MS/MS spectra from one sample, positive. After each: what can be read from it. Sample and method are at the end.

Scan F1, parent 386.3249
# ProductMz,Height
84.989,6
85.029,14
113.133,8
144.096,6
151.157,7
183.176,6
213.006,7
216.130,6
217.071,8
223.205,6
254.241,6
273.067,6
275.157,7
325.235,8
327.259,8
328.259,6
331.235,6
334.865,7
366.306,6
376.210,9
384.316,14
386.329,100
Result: Tentative composition C22H44NO4+. This scan alone may not settle the call. Retention 5.7 min.

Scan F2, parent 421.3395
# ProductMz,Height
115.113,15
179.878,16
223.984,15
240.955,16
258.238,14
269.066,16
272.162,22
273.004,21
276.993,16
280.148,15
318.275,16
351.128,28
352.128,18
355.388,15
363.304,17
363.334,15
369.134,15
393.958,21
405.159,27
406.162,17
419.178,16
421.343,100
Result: Ion formula C23H46N2NaO3+; adduct and structure open. This ion alone may not settle the call. Some main peaks are unassigned, so the spectrum may be mixed. Retention 5.8 min.

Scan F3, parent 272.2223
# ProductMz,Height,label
90.056,100,C3H8NO2+ (C12H22O lost)
90.977,26,
91.053,13,C7H7+ (C8H23NO3 lost)
101.058,19,C5H9O2+ (C10H21NO lost)
103.030,14,
113.135,6,
125.129,18,
133.098,8,
153.129,14,C10H17O+ (C5H13NO2 lost)
183.174,14,C12H23O+ (C3H7NO2 lost)
204.079,11,
213.165,10,
219.215,12,
237.217,10,
237.245,14,
252.959,14,
254.123,12,
272.225,23,C15H30NO3+ (precursor)
Result: Likely formula C15H29NO3 ([M+H]+, ion C15H30NO3+). Class: Carboxylic acids and derivatives. Estimated probability 0.80. Retention 5.7 min.
Ranked candidates for C15H29NO3 [M+H]+: 0.24 N-Dodecanoyl-N-methylglycine, CCCCCCCCCCCC(=O)N(C)CC(=O)O; 0.05 2-(dodecanoylamino)propanoic acid, CCCCCCCCCCCC(=O)NC(C)C(=O)O; 0.04 3-(dodecanoylamino)propanoic acid, CCCCCCCCCCCC(=O)NCCC(=O)O; 0.67 none of these

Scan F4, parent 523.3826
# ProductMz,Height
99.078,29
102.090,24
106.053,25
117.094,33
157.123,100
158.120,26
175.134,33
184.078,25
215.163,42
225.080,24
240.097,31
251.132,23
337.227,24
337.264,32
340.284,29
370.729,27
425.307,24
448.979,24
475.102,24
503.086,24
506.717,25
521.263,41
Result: Tentative composition C27H55O9+. This scan alone may not settle the call. Some main peaks are unassigned, so the spectrum may be mixed. Retention 5.6 min.

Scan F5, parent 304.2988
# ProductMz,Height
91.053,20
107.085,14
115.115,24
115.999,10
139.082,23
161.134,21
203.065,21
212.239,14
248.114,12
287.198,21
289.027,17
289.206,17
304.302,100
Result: Tentative composition C21H38N+. Retention 5.8 min.

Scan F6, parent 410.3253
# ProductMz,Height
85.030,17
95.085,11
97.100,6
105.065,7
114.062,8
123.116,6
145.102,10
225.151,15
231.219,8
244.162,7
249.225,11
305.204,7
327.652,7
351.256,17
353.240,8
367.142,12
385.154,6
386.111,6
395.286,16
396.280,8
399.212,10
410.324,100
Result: Tentative composition C24H44NO4+. This scan alone may not settle the call. Retention 5.8 min.

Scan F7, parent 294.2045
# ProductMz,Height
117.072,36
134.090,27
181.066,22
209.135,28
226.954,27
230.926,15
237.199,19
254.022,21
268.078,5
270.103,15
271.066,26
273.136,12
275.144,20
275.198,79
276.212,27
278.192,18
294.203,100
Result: Ion formula C15H29NNaO3+; adduct and structure open. This ion alone may not settle the call. Some main peaks are unassigned, so the spectrum may be mixed. Retention 5.7 min.

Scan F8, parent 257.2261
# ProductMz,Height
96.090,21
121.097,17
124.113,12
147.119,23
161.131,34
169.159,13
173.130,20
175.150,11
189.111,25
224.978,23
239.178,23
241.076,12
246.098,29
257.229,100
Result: Tentative composition C19H29+. This scan alone may not settle the call. Some main peaks are unassigned, so the spectrum may be mixed. Retention 5.5 min.

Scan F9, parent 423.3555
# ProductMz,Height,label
107.079,10,
115.117,7,
149.104,9,
151.115,7,
173.143,8,
175.135,6,C9H19O3+
233.173,7,
258.994,7,
261.043,7,
274.151,8,
288.921,7,
303.179,7,
320.019,6,
320.296,100,C21H38NO+ (C4H9NO2 lost)
321.298,44,
322.308,7,C21H40NO+ (C4H7NO2 lost)
346.154,8,
375.654,9,
388.786,7,
403.326,7,
409.166,7,
421.267,6,
Result: Tentative composition C25H47N2O3+. This scan alone may not settle the call. Estimated probability 0.73. Retention 5.6 min.
Ranked candidates: 0.24 CCCCCCC(O)CC=CCCCCCCCC(=O)NCCC[N+](C)(C)CC(=O)[O-] as [M+H-H2O]+; 0.03 CCCCCC=CCC=CCCCCCCCC(=O)NCCC[N+](C)(C)CC(=O)[O-] as [M+H]+; 0.73 none of these

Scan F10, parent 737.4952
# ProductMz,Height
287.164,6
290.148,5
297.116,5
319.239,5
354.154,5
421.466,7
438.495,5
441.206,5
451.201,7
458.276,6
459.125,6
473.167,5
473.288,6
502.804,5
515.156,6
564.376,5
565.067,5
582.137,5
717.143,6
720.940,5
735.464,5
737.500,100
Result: Ion formula C36H74NaO13+; adduct and structure open. This ion alone may not settle the call. Retention 5.6 min.

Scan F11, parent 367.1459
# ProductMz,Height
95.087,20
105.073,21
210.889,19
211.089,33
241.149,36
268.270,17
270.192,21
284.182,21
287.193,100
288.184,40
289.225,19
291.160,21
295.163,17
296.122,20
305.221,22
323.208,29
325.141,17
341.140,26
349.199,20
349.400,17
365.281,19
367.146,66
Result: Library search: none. No formula scored well. Losses from the precursor: SO3 to 287.193. Fragments with one fitting formula: 95.087 C7H11+. Retention 5.8 min.

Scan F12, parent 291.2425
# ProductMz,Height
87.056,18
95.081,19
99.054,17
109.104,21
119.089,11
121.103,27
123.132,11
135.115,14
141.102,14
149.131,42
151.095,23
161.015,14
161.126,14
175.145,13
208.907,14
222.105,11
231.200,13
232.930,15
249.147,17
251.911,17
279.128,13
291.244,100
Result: Ion formula C18H31N2O+; adduct and structure open. This scan alone may not settle the call. Retention 5.7 min.

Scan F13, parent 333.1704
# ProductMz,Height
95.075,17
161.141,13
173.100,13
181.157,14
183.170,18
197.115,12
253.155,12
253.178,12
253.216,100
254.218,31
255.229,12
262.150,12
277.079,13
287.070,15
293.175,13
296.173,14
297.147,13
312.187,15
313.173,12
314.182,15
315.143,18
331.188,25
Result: Tentative composition C14H30NaO5S+. This scan alone may not settle the call. Some main peaks are unassigned, so the spectrum may be mixed. Retention 5.8 min.

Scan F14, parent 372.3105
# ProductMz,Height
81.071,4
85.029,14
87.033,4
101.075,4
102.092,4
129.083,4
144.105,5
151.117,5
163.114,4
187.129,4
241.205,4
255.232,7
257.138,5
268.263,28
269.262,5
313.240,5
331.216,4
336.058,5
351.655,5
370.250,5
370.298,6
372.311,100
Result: Tentative composition C21H42NO4+. Retention 5.5 min.

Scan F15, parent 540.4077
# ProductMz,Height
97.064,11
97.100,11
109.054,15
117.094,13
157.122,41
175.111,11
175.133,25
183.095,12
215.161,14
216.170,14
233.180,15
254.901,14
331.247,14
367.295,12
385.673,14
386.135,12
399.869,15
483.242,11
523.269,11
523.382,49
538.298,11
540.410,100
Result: Ion formula C27H58NO9+; adduct and structure open. This scan alone may not settle the call. Retention 5.7 min.

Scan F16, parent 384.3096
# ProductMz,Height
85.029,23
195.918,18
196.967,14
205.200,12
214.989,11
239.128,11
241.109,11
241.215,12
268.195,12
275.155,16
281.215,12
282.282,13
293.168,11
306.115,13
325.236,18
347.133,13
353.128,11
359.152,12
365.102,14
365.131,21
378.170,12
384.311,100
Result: Tentative composition C22H42NO4+. Some main peaks are unassigned, so the spectrum may be mixed. Retention 5.5 min.

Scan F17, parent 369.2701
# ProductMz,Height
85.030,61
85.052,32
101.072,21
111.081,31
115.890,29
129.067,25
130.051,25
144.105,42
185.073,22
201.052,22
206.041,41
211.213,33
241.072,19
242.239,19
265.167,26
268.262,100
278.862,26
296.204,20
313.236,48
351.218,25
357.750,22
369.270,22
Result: Tentative composition C20H37N2O4+. This scan alone may not settle the call. Retention 5.6 min.

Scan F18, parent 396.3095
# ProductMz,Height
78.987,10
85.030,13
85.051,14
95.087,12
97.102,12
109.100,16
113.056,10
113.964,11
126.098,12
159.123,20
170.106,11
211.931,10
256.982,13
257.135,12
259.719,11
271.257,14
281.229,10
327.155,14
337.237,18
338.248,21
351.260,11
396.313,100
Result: Tentative composition C23H42NO4+. Retention 5.5 min.

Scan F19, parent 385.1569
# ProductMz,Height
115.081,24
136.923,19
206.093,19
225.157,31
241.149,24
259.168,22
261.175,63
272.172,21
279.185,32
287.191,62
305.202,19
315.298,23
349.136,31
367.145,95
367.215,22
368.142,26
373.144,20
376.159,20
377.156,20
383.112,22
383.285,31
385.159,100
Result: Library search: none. Ranked ion formulas (unconfirmed): C21H25N2O3S+ 0.47. Losses from the precursor: H2O to 367.145, 2 H2O to 349.136, SO3 to 305.202. Retention 5.8 min.

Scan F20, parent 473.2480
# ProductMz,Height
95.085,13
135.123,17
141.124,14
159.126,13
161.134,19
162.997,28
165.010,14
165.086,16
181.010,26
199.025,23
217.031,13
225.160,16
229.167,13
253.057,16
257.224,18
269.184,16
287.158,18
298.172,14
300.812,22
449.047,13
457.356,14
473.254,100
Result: Tentative composition C25H38NaO7+. This scan alone may not settle the call. Some main peaks are unassigned, so the spectrum may be mixed. Retention 5.5 min.

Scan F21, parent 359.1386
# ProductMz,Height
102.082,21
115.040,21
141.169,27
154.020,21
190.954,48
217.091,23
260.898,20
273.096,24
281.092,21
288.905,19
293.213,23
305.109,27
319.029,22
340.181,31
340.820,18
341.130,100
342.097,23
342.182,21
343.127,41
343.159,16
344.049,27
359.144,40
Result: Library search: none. No formula scored well. Losses from the precursor: H2O to 341.130, 3 H2O to 305.109, C6H6 to 281.092. Retention 5.6 min.

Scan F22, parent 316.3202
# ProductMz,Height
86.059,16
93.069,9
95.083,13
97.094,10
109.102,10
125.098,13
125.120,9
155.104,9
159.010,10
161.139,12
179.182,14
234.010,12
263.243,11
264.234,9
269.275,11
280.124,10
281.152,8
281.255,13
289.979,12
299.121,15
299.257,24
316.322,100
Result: Tentative composition C19H42NO2+. This scan alone may not settle the call. Some main peaks are unassigned, so the spectrum may be mixed. Retention 5.5 min.

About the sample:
MS platform: maXis
Run type: pooled QC
Method: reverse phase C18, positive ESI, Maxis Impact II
Study: Lululemon clothes study
Tags: clothes, beauty
